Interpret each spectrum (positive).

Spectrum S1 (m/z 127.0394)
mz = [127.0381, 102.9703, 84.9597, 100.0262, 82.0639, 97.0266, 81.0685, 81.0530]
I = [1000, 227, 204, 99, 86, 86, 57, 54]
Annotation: Ion formula probably C6H7O3+. A better scan would help confirm this. RT 109 s.

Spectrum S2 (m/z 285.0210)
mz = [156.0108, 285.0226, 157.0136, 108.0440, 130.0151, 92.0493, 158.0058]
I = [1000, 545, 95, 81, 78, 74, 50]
label = ["C6H6NO2S+ (loss of C4H4ClN3)", "precursor", "", "C6H6NO+ (loss of C4H4ClN3OS)", "", "C6H6N+ (loss of C4H4ClN3O2S)", ""]
Annotation: [M+H]+ of C10H9ClN4O2S, probably Sulfachloropyridazine, Nc1ccc(S(=O)(=O)Nc2ccc(Cl)nn2)cc1. Likely class: Benzene and substituted derivatives. RT 150 s.
Possible structures for C10H9ClN4O2S [M+H]+ (probability): Sulfachloropyridazine, Nc1ccc(S(=O)(=O)Nc2ccc(Cl)nn2)cc1: 88%; Sulfaclozine, Nc1ccc(S(=O)(=O)Nc2cncc(Cl)n2)cc1: 4%; other: 8%

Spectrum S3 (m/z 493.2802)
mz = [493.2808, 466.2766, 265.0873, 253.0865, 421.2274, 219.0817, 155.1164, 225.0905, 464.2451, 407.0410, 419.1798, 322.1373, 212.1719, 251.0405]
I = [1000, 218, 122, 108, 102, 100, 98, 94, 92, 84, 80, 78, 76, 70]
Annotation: Ion formula probably C28H37N4O4+. A better scan would help confirm this. RT 144 s.

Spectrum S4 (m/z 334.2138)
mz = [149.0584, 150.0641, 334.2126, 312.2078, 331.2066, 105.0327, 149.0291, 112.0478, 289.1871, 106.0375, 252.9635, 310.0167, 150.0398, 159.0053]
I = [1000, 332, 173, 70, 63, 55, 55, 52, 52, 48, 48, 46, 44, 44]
label = ["C7H7N3O+•", "", "precursor", "", "", "C7H5O+", "", "", "", "", "", "", "", ""]
Annotation: Ion C18H28N3O3+, likely [M+H]+ of C18H27N3O3; structure open. A better scan would help confirm this. RT 118 s.
Possible structures for C18H27N3O3 [M+H]+ (probability): CC(=O)NCCCNCCCCNC(=O)C=Cc1ccc(O)cc1 (in silico): 10%; other: 90%

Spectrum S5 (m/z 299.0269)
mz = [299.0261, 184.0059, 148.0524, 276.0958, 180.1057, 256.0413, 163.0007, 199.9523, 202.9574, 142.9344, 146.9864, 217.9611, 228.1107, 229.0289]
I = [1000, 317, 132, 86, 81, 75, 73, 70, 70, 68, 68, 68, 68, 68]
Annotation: Composition C10H11N4O3S2+; not identified further. A better scan would help confirm this. RT 147 s.

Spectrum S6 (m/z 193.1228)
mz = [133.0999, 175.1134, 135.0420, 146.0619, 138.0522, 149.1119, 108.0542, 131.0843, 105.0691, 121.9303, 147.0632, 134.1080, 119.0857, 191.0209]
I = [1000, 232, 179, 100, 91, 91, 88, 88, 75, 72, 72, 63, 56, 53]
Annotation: Composition C12H17O2+; not identified further. A better scan would help confirm this. RT 136 s.

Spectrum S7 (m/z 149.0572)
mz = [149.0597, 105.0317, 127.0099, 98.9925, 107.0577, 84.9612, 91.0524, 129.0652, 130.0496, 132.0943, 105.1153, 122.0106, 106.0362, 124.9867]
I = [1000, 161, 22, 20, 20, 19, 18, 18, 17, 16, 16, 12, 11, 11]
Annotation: No annotation. RT 76 s.

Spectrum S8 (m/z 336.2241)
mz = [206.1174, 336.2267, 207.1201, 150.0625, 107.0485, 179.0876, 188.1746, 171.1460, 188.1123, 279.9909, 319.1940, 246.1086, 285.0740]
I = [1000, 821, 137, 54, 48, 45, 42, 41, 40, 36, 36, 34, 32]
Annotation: Not annotated. RT 89 s.

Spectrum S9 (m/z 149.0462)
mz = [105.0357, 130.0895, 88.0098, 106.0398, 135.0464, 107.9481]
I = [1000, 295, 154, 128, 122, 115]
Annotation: Ion formula probably C6H5N4O+. A better scan would help confirm this. RT 100 s.

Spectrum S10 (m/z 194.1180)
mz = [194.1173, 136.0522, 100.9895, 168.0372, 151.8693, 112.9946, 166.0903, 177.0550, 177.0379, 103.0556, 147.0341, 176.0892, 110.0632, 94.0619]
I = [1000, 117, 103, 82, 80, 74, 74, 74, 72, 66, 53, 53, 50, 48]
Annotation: Ion formula probably C11H16NO2+. RT 140 s.

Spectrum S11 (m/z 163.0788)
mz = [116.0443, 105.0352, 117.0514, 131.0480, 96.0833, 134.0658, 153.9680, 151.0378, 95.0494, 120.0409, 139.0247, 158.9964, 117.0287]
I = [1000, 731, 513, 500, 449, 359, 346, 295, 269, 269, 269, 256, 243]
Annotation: Ion formula probably C7H15O2S+. A better scan would help confirm this. RT 94 s.

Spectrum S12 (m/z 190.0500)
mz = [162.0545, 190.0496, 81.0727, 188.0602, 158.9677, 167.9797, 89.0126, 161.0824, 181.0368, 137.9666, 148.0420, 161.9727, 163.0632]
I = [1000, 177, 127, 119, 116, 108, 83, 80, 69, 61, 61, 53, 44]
label = ["C9H8NO2+ (loss of CO)", "precursor", "", "", "", "", "", "", "", "", "", "", ""]
Annotation: [M+H]+ of C10H7NO3, probably Kynurenic acid, O=C(O)c1cc(=O)c2ccccc2[nH]1. A better scan would help confirm this. RT 89 s.
Possible structures for C10H7NO3 [M+H]+ (probability): Kynurenic acid, O=C(O)c1cc(=O)c2ccccc2[nH]1: 71%; other: 29%

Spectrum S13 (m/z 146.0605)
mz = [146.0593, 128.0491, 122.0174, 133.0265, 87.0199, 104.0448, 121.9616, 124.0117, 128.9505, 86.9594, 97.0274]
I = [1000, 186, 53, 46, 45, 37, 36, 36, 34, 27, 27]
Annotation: Composition C9H8NO+; not identified further. May be an in-source fragment. RT 129 s.

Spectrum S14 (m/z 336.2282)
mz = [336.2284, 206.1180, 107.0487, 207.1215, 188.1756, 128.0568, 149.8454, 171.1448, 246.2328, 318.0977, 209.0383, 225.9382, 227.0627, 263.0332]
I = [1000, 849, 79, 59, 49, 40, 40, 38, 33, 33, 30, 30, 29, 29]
label = ["precursor", "C12H16NO2+ (loss of C6H14N2O)", "C7H7O+", "", "C9H22N3O+ (loss of C9H8O2)", "", "", "", "", "", "", "", "", ""]
Annotation: Ion C18H30N3O3+, likely [M+H]+ of C18H29N3O3; structure open. A better scan would help confirm this. RT 82 s.

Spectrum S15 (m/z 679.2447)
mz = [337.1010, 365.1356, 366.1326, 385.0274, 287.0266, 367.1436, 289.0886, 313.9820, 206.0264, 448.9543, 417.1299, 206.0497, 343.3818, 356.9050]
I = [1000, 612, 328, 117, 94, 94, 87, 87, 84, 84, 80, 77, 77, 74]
label = ["", "", "", "", "", "", "C16H17O3S+", "", "", "", "", "C8H8N5S+", "", ""]
Annotation: Ion formula probably C35H35N8O5S+. RT 68 s.
Possible structures for C35H34N8O5S [M+H]+ (probability): [C-]#[N+]C(=Cc1cc2c(s1)-c1ccc(N(C)CCOC(=O)NCc3ccc(COc4nc(N)nc5nc[nH]c45)cc3)cc1C2(C)C)C(=O)OC: 35%; COC(=O)C(C#N)=Cc1cc2c(s1)-c1ccc(N(C)CCOC(=O)NCc3ccc(COc4nc(N)nc5nc[nH]c45)cc3)cc1C2(C)C: 7%; other: 58%

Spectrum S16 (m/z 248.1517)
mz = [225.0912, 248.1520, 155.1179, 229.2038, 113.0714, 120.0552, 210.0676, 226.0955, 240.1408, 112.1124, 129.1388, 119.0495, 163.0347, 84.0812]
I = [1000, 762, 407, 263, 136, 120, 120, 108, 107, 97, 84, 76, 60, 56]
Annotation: Small ions: 129.1388 C7H17N2+, 120.0552 C6H6N3+, 113.0714 C5H9N2O+, 112.1124 C7H14N+, 84.0812 C5H10N+. RT 138 s.

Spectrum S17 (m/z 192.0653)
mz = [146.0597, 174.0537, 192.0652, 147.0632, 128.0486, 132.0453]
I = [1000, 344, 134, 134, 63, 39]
label = ["C9H8NO+ (loss of CH2O2)", "", "precursor", "", "C9H6N+ (loss of CH2O2 + H2O)", ""]
Annotation: [M+H]+ of C10H9NO3, probably (2-oxo-2,3-dihydro-1H-indol-3-yl)acetic acid, O=C(O)CC1C(O)=Nc2ccccc21. Likely class: Indoles and derivatives. RT 127 s.
Possible structures for C10H9NO3 [M+H]+ (probability): (2-oxo-2,3-dihydro-1H-indol-3-yl)acetic acid, O=C(O)CC1C(O)=Nc2ccccc21: 78%; 4-hydroxy-1,2-dihydroquinoline-2-carboxylic acid, O=C(O)C1C=C(O)c2ccccc2N1: 3%; other: 19%

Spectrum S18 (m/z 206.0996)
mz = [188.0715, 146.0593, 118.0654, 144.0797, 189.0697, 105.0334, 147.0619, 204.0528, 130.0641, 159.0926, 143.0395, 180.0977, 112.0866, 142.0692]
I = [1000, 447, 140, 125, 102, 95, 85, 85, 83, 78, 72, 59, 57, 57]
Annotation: Small ions: 118.0654 C8H8N+, 112.0866 C5H10N3+. RT 57 s.

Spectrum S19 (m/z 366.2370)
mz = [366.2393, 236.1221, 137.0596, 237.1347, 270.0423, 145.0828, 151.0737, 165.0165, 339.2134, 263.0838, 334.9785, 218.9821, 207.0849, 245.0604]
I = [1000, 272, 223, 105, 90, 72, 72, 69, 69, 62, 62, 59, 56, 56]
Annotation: Composition C19H32N3O4+; not identified further. A better scan would help confirm this. RT 110 s.

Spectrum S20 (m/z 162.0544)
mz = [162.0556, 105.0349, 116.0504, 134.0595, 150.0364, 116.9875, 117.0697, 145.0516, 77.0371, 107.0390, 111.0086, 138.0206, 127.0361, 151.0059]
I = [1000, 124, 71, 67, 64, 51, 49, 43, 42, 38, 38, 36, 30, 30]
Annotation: Ion formula probably C9H8NO2+. RT 86 s.

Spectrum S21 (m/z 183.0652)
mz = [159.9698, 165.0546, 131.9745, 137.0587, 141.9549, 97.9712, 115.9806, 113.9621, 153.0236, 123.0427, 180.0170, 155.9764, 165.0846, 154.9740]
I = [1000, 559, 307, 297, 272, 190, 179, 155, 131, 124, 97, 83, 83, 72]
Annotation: Ion formula probably C9H11O4+. A better scan would help confirm this. Much of the strong signal is not assigned to this ion. RT 63 s.

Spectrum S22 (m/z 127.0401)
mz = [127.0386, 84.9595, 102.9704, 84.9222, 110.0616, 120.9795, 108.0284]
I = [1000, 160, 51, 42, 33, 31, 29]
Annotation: Reads as inorganic or metal-containing ion. A better scan would help confirm this. RT 77 s.

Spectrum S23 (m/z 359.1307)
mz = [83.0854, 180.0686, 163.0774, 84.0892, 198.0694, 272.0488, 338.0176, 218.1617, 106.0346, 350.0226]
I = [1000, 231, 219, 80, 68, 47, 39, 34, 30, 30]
label = ["C6H11+", "C6H14NO3S+ (loss of C6H13NO3S)", "", "", "", "", "", "", "", ""]
Annotation: Tentatively Cyclamate, O=S(=O)(O)NC1CCCCC1 (C6H13NO3S, [2M+H]+). This ion alone may not settle the call. RT 50 s.

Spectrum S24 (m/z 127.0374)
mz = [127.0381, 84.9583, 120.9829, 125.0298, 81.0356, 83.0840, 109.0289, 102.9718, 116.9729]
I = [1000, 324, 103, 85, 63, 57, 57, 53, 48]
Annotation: Reads as inorganic or metal-containing ion. A better scan would help confirm this. RT 96 s.

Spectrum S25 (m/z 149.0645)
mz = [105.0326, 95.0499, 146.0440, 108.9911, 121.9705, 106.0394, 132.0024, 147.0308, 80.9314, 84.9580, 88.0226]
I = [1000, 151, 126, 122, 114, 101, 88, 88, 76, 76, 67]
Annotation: No confident match or formula. RT 75 s.

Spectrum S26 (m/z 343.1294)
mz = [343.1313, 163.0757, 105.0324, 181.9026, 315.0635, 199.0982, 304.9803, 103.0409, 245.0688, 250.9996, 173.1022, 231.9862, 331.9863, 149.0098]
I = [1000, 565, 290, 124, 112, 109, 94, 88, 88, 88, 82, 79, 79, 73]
label = ["precursor", "C10H11O2+ (loss of C8H8N2O3)", "C7H5O+", "", "", "C13H13NO+•", "", "C7H5N+•", "C13H11NO4+•", "", "", "", "", ""]
Annotation: Ion C18H19N2O5+, likely [M+H]+ of C18H18N2O5; structure open. A better scan would help confirm this. RT 134 s.

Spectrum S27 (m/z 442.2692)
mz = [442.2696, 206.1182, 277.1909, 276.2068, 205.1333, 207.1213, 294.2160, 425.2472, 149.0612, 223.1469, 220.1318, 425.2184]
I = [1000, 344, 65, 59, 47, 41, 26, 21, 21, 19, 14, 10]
label = ["precursor", "C12H16NO2+", "C16H25N2O2+ (loss of C9H11NO2)", "C16H26N3O+ (loss of C9H10O3)", "C12H17N2O+", "", "C16H28N3O2+ (loss of C9H8O2)", "", "", "C17H19+", "", ""]
Annotation: Ion C25H36N3O4+, likely [M+H]+ of C25H35N3O4; structure open. Likely class: Phenols. RT 154 s.
Possible structures for C25H35N3O4 [M+H]+ (probability): NCCCCN(CCCNC(=O)CCc1ccc(O)cc1)C(=O)CCc1ccc(O)cc1 (in silico): 11%; O=C(CCc1ccc(O)cc1)NCCCCNCCCNC(=O)CCc1ccc(O)cc1 (in silico): 5%; other: 84%

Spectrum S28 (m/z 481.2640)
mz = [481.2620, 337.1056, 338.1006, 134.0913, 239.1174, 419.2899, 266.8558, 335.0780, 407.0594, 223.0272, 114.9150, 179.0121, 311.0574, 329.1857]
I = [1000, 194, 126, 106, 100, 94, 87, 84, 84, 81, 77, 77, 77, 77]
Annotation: Ion formula probably C20H42NaO11+. This ion alone may not settle the call. RT 152 s.

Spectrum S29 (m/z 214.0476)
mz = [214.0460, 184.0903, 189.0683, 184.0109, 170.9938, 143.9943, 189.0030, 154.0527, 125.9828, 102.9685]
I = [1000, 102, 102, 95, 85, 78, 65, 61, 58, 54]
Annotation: Ion formula probably C10H9NNaO3+. This ion alone may not settle the call. RT 128 s.

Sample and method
Source: Homo sapiens
Instrument: impact
This injection: time: day 24; clinical group: healthy; material: feces; extract: ethanol-water (9:1); method: C18 reverse phase, ESI positive, Maxis Impact HD
Data set: Malawi Legume Study
